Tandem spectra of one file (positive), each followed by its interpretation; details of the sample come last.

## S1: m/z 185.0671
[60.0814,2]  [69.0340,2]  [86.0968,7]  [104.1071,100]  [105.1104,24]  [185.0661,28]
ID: Likely choline sulfate, C[N+](C)(C)CCOS(=O)(=O)[O-] (C5H13NO4S, [M+H]+). Class: Organic sulfuric acids and derivatives. What was isolated is the M+1 isotope of that ion. RT 1.4 min.

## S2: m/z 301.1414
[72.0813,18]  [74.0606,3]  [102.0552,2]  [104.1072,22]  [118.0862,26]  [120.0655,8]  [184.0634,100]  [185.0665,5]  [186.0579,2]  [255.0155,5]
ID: Ion formula probably C16H22NaO4+. A better scan would help confirm this. Much of the strong signal is not assigned to this ion. RT 1.5 min.

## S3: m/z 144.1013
[58.0658,5] [C3H8N+ (C4H6O2 lost)]  [61.0291,3] [C2H5O2+ (C5H9N lost)]  [69.0341,10] [C4H5O+ (C3H9NO lost)]  [81.0340,4] [C5H5O+ (C2H9NO lost)]  [85.0288,29] [C4H5O2+ (C3H9N lost)]  [97.0286,12]  [98.0603,9] [C5H8NO+ (C2H6O lost)]  [109.0285,4]  [127.0388,3]  [144.1015,100] [C7H14NO2+ precursor]
ID: Ion formula probably C7H14NO2+. RT 1.5 min.

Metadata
Listed for the study as a whole: Bacteria, Fungi
Instrument: Q Exactive Plus
Preparation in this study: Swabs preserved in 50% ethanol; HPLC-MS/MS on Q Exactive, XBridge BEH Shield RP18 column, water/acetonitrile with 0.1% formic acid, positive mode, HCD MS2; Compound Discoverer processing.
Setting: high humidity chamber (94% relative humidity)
Material: building material coupon swab
Study: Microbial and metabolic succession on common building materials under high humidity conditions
